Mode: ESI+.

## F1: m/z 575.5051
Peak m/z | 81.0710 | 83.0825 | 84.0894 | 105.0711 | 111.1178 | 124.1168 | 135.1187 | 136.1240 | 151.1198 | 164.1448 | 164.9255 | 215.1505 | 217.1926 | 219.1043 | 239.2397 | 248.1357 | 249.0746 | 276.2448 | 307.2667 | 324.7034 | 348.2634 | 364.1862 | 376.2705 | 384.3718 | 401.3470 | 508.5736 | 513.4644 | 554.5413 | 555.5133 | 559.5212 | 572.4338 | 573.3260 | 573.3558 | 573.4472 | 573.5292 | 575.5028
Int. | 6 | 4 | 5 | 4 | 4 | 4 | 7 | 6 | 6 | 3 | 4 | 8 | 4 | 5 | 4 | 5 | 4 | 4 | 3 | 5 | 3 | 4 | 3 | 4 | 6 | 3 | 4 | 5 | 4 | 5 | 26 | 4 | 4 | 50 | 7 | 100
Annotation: Fragments with one fitting formula: 135.1187 C10H15+, 111.1178 C8H15+, 81.0710 C6H9+. Elutes at 12.7 min.

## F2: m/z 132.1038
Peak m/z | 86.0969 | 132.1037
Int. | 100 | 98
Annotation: [M+H]+ of C6H13NO2; a weak lead is Leucine, CC(C)CC(N)C(=O)O or something close to it. Class: Carboxylic acids and derivatives. Elutes at 12.7 min.
Chance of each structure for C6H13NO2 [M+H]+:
- 64% Leucine, CC(C)CC(N)C(=O)O
- 6% Isoleucine, CCC(C)C(N)C(=O)O
- 30% something else

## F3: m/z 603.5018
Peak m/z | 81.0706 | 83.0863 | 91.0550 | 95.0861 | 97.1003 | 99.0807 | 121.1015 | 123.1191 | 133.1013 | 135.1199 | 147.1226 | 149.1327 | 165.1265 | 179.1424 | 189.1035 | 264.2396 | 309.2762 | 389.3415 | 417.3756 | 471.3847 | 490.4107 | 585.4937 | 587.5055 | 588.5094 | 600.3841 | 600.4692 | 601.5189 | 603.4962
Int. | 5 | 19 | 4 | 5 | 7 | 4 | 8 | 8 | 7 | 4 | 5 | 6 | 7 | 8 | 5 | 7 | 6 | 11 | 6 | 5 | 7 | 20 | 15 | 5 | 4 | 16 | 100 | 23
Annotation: Ion formula probably C38H67O5+. A better scan would help confirm this. Elutes at 12.7 min.

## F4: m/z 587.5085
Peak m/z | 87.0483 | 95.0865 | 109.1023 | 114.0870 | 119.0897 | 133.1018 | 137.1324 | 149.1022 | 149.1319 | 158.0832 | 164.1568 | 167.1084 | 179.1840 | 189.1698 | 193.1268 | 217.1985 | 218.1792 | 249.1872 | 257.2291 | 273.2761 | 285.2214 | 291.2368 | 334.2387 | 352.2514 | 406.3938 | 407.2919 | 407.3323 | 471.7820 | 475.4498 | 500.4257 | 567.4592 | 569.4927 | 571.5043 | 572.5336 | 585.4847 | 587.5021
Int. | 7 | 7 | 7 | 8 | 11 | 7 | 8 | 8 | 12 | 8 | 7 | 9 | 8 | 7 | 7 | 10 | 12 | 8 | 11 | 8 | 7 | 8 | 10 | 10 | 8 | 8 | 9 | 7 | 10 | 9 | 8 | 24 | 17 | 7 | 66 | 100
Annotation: Ion formula probably C38H67O4+. A better scan would help confirm this. Elutes at 12.7 min.

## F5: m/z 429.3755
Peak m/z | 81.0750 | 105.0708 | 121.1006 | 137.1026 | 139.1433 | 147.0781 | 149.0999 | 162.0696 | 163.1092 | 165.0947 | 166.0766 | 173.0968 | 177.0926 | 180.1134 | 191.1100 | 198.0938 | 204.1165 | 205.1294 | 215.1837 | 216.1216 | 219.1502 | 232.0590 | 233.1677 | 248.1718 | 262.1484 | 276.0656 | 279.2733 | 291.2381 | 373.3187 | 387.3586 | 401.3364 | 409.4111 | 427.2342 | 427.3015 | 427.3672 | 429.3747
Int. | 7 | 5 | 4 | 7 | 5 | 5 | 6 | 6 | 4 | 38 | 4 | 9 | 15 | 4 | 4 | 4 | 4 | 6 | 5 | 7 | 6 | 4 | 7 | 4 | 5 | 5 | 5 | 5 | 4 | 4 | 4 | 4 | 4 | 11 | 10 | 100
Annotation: Ion formula probably C29H49O2+. Elutes at 12.7 min.

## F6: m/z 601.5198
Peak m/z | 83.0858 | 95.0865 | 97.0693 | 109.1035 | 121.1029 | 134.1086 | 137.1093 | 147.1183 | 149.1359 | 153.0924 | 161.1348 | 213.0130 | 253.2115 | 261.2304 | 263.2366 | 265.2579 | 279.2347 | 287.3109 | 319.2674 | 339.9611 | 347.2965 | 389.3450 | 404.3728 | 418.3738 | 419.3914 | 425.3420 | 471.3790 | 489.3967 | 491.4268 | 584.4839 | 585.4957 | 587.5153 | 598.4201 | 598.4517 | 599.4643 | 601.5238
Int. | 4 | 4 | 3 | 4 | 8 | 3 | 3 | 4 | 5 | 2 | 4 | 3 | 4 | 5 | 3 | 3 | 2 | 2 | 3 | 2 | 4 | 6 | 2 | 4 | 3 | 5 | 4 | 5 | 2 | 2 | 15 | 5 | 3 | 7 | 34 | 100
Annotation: Ion formula probably C39H69O4+. Elutes at 12.7 min.

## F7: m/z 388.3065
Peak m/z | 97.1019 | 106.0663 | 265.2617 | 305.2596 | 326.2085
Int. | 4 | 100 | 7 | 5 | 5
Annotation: Candidate ion formulas, none certain: C21H42NO5+, score 0.59. Elutes at 12.7 min.

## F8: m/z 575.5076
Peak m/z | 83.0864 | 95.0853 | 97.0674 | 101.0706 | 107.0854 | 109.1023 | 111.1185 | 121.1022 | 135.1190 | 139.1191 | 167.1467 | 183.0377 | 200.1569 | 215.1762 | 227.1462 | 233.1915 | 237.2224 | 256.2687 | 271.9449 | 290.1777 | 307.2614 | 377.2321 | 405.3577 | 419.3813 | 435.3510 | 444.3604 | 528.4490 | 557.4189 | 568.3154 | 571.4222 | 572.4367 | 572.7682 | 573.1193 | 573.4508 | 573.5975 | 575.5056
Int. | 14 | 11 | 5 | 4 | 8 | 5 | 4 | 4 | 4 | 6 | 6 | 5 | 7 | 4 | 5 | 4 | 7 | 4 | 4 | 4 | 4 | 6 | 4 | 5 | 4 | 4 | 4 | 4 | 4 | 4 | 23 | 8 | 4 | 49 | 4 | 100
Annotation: Fragments with one fitting formula: 135.1190 C10H15+, 111.1185 C8H15+, 109.1023 C8H13+, 101.0706 C4H9N2O+, 83.0864 C6H11+. Elutes at 12.7 min.

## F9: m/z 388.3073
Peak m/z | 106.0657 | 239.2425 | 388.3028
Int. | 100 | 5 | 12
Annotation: Candidate ion formulas, none certain: C21H42NO5+, score 0.50. Elutes at 12.7 min.

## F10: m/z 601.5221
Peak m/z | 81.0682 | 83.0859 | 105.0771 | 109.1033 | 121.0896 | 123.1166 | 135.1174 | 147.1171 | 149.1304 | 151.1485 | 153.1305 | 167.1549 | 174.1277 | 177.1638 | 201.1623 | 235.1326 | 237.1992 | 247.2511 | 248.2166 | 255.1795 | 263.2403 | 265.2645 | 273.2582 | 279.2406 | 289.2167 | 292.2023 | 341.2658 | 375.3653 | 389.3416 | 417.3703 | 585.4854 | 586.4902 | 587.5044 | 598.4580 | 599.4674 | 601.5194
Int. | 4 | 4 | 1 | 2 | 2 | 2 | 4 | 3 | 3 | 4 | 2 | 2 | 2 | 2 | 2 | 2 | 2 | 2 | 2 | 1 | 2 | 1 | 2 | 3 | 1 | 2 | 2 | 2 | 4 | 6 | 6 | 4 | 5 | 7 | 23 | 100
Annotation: Fragments with one fitting formula: 109.1033 C8H13+, 83.0859 C6H11+. Elutes at 12.8 min.

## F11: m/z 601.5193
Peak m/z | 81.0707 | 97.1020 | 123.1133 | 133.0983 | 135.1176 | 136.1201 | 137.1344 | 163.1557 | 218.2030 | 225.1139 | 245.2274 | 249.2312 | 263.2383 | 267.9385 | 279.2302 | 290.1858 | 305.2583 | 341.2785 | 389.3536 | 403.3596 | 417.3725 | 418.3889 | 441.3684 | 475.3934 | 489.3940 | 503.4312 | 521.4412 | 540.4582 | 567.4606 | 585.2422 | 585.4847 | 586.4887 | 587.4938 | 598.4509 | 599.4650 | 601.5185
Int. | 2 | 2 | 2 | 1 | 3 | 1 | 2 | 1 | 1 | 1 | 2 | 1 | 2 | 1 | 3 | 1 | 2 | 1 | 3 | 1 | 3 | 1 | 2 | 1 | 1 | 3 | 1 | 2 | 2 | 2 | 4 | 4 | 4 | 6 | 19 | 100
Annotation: Fragments with one fitting formula: 163.1557 C6H19N4O+, 137.1344 C10H17+, 97.1020 C7H13+. Elutes at 12.8 min.

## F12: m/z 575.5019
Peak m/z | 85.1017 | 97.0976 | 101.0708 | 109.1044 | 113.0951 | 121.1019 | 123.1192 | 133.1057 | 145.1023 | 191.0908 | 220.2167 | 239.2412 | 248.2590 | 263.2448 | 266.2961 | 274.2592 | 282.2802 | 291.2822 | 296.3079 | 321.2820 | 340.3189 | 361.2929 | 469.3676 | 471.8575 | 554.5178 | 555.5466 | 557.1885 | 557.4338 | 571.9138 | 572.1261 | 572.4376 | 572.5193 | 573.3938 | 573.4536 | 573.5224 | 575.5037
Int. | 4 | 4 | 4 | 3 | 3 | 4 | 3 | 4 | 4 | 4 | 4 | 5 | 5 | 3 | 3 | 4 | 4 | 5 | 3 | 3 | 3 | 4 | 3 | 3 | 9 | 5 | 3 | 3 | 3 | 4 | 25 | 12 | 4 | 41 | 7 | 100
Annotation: Fragments with one fitting formula: 123.1192 C9H15+, 101.0708 C4H9N2O+, 85.1017 C6H13+. Elutes at 12.8 min.

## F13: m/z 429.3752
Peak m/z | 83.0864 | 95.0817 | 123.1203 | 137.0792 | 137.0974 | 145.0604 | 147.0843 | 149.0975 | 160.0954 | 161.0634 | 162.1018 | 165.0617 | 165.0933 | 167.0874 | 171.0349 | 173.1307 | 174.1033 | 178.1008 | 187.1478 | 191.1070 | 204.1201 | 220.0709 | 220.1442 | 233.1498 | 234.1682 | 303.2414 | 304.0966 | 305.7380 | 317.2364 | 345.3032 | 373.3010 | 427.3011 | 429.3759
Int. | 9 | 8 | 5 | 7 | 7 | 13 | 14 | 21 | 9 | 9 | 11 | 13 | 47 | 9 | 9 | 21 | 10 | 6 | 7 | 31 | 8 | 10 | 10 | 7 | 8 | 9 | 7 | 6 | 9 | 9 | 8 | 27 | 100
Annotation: Ion formula probably C29H49O2+. Elutes at 12.8 min.

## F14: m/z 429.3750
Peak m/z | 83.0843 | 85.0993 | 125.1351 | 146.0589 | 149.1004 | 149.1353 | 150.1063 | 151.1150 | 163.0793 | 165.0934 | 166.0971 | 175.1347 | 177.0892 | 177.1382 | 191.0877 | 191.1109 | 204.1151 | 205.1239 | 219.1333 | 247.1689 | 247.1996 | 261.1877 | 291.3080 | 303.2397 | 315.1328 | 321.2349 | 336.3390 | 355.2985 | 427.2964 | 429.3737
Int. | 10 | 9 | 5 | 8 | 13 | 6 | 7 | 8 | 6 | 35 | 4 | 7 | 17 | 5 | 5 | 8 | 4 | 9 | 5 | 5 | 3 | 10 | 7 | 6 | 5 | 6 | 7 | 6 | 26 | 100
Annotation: Ion formula probably C29H49O2+. Elutes at 12.8 min.

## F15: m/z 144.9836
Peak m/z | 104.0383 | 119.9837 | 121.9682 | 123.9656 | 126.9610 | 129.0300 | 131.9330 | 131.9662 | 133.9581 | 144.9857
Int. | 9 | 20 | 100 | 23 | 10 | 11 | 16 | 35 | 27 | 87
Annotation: Reads as inorganic or metal-containing ion. Elutes at 12.8 min.

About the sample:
Species: Mus musculus
MS platform: maXis
Health: NASH, HCC, CD8KO
Material: feces
Method: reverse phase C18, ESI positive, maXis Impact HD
Treatment: high-fat diet
Antibiotics: none
Extract: ethanol-water (9:1)
Time: 11 months
Strain: C57Bl/6
Genotype: Cd8a knockout
Dataset: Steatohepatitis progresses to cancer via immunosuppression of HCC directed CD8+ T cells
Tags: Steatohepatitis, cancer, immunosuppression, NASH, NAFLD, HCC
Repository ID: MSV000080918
